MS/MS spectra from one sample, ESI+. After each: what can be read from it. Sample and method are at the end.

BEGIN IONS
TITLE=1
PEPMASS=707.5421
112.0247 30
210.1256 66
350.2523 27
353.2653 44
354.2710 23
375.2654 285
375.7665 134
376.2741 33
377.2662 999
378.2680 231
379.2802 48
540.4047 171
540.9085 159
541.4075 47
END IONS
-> Ion formula probably C40H76NaO8+. A better scan would help confirm this. tR 9.5 min.

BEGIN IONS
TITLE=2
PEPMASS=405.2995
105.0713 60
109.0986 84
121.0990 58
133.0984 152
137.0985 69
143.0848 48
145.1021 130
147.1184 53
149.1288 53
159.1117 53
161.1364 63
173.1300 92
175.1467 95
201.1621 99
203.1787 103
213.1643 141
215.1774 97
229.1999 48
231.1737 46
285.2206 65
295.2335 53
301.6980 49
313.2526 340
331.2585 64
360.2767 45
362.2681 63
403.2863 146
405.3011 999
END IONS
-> Precursor loses CH3NO to 360.2767. Low-mass fragments fit 143.0848 C11H11+. Formula: undetermined. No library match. tR 9.4 min.

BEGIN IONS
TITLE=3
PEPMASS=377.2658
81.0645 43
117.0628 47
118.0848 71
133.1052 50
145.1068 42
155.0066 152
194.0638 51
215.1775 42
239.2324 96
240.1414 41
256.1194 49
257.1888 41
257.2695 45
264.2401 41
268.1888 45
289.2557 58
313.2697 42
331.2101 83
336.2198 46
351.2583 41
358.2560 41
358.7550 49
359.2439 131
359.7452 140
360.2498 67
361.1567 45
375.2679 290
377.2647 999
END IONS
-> Low-mass fragments fit 145.1068 C5H13N4O+, 118.0848 C5H12NO2+. Formula: undetermined. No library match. tR 9.6 min.

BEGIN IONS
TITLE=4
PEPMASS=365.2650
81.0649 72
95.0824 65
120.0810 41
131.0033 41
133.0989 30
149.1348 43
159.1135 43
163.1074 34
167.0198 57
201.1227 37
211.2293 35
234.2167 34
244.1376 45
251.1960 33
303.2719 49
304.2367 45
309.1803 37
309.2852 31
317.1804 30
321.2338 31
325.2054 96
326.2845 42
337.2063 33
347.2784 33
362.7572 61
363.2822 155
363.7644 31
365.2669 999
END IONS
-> Low-mass fragments fit 120.0810 C8H10N+. Formula: undetermined. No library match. tR 9.4 min.

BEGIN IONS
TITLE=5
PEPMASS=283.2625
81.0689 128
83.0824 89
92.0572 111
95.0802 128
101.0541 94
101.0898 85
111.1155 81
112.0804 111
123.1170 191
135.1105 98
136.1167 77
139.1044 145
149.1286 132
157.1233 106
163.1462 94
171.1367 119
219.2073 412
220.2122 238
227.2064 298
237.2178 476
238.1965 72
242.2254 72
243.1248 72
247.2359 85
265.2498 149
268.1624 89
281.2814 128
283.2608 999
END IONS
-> C18H35O2+; most likely C18H34O2 as [M+H]+. No structure assigned. Some main peaks are unassigned, so the spectrum may be mixed. tR 9.4 min.

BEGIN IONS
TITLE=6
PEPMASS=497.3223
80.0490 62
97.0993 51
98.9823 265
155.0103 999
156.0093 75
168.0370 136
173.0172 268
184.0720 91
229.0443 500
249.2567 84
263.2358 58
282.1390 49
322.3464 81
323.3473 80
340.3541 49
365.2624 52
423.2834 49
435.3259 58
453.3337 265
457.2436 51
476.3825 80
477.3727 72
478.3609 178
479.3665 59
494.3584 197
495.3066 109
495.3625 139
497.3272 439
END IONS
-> A weak lead: LPG O-18:1, C24H49O8P, [M+H]+. tR 9.5 min.

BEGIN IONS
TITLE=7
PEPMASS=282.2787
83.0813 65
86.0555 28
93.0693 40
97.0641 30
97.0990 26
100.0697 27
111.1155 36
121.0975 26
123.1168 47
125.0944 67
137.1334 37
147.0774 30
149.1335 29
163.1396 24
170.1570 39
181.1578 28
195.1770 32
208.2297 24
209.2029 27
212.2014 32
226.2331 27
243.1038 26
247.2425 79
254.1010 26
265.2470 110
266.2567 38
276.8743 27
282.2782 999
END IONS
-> The ion is C18H36NO+. tR 9.7 min.

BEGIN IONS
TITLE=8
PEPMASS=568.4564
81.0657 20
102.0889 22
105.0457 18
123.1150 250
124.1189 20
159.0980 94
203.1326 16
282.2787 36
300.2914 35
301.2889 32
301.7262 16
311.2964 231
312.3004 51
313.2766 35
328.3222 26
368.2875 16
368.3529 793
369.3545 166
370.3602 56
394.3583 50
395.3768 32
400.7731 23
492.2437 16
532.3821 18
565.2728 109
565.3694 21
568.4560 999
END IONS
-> Ion formula probably C33H62NO6+. A better scan would help confirm this. tR 9.6 min.

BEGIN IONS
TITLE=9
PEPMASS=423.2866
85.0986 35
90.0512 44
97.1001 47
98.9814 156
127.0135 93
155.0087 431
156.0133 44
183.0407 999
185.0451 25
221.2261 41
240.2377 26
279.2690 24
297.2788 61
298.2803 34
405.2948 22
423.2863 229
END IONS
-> C21H44O6P+; most likely C21H43O6P as [M+H]+. No structure assigned. A better scan would help confirm this. tR 9.7 min.
Peaks:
  423.2863 precursor
  297.2788 C19H37O2+
  221.2261 C16H29+
  183.0407 C5H12O5P+
  155.0087 C3H8O5P+
  97.1001 C7H13+

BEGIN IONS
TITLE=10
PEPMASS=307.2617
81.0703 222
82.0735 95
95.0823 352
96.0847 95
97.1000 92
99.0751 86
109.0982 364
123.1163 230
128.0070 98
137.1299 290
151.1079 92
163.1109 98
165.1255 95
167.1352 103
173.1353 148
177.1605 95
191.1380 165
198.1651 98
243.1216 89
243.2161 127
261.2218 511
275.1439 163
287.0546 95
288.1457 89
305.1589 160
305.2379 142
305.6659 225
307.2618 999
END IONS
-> Ion formula probably C20H35O2+. Some main peaks are unassigned, so the spectrum may be mixed. tR 9.4 min.

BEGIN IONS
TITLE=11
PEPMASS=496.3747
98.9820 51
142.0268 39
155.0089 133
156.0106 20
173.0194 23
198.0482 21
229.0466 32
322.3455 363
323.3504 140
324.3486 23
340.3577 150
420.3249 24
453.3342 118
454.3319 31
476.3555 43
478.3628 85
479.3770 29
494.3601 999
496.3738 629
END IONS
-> The ion is C25H55NO6P+. tR 9.6 min.

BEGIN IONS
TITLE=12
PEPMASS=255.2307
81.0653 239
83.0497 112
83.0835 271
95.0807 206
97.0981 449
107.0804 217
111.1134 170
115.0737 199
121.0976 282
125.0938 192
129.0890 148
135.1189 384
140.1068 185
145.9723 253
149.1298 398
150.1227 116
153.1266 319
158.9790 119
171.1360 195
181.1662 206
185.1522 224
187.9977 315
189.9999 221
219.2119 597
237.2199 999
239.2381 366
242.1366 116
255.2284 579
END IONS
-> Precursor loses H2O to 237.2199. Formula: undetermined. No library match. tR 9.5 min.

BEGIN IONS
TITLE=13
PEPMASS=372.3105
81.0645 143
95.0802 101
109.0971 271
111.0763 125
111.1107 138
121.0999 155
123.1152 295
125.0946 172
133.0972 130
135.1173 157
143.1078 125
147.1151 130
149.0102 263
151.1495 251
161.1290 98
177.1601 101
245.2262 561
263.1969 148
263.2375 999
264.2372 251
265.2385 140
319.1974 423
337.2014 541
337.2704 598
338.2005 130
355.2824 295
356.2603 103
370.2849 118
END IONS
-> Ion formula probably C21H42NO4+. A better scan would help confirm this. tR 9.3 min.

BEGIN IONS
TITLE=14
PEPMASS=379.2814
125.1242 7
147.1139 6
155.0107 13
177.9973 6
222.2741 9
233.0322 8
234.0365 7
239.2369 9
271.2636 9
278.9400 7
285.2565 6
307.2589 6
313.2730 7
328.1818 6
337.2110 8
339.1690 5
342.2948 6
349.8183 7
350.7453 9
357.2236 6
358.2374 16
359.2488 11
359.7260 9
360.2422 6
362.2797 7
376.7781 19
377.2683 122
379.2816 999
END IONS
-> Ion formula probably C21H40NaO4+. A better scan would help confirm this. tR 9.7 min.

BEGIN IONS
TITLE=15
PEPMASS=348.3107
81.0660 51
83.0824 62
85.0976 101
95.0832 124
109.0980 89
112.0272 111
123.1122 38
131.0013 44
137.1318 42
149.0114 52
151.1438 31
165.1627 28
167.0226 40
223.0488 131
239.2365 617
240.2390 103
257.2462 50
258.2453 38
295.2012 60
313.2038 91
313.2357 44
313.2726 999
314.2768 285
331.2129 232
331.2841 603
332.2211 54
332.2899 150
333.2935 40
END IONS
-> A weak lead: MG 16:0, C19H38O4, [M+NH4]+. A better scan would help confirm this. tR 9.6 min.
Peaks:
  331.2841 C19H39O4+ loss of NH3
  313.2726 C19H37O3+ loss of H2O + NH3
  257.2462 C16H33O2+ loss of C3H9NO2
  239.2365 C16H31O+
  137.1318 C10H17+

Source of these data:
Species: Mus musculus
Instrument: maXis
Preparation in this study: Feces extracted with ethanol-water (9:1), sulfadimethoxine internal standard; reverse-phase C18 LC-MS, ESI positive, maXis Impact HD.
Health: NASH, HCC, no IgA
Material: feces
Genotype: Iga knockout
Method: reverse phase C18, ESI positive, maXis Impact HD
Time: 11 months
Treatment: high-fat diet
Strain: C57Bl/6
Antibiotics: none
Extract: ethanol-water (9:1)
Data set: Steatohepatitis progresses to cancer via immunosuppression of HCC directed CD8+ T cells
